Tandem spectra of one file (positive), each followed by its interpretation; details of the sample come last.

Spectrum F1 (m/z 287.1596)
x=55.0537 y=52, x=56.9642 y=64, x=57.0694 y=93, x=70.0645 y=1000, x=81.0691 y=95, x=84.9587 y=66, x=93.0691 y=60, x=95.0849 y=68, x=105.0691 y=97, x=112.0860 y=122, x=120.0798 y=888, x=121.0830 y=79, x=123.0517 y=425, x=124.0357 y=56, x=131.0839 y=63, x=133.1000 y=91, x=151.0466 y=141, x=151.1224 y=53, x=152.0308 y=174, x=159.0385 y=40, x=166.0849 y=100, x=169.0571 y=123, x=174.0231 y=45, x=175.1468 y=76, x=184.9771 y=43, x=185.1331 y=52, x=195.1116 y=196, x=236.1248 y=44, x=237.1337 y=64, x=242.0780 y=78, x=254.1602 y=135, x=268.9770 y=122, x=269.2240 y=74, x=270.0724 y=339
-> Fragments with one fitting formula: 151.1224 C9H15N2+, 133.1000 C10H13+, 120.0798 C8H10N+, 112.0860 C5H10N3+, 105.0691 C8H9+, 95.0849 C7H11+, 93.0691 C7H9+, 81.0691 C6H9+, 70.0645 C4H8N+, 57.0694 C4H9+, 55.0537 C4H7+. Often a marker: 120.0798 (phenylalanine immonium), 70.0645 (proline immonium); isomers are possible. Ranked ion formulas (unconfirmed): C13H23N2O5+ (score 0.11, explains 63%). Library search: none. It comes off at 8.0 min.

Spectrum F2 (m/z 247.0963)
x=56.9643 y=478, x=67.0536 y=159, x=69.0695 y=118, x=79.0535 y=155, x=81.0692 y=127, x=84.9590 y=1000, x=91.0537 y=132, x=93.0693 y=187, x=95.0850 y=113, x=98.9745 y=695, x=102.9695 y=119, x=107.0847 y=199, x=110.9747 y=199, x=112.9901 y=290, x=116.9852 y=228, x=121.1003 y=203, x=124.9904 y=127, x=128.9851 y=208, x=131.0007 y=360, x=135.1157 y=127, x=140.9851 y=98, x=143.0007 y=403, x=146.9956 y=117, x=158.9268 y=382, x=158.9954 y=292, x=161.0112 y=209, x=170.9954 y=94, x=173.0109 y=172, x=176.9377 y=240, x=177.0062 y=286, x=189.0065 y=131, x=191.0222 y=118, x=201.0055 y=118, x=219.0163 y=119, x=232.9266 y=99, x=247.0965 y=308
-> Fragments with one fitting formula: 121.1003 C9H13+, 107.0847 C8H11+, 95.0850 C7H11+, 93.0693 C7H9+, 91.0537 C7H7+, 81.0692 C6H9+, 79.0535 C6H7+, 69.0695 C5H9+, 67.0536 C5H7+. No formula scored well. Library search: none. It comes off at 8.1 min.

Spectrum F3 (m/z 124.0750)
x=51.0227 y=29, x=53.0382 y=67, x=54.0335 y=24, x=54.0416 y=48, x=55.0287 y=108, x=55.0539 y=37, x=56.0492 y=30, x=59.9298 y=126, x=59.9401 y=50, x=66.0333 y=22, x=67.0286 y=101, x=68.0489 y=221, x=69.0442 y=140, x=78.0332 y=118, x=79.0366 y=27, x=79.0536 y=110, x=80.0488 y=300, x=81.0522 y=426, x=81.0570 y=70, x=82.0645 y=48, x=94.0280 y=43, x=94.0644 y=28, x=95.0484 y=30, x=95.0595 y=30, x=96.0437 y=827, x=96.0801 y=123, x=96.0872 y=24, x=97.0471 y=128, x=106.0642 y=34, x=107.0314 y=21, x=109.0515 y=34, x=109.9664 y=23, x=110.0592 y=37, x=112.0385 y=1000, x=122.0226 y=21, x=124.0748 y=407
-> Ion C7H10NO+, likely [M+H]+ of C7H9NO; structure open. It comes off at 8.2 min.

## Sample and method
Organism: Homo sapiens
Mass spectrometer: Orbitrap Fusion Lumos
Group: suite 2 material C
Extract: cold ethanol protein precipitation
Material: plasma (NIST RM 8231 suite)
Method: C18 HSS T3, positive mode
Study: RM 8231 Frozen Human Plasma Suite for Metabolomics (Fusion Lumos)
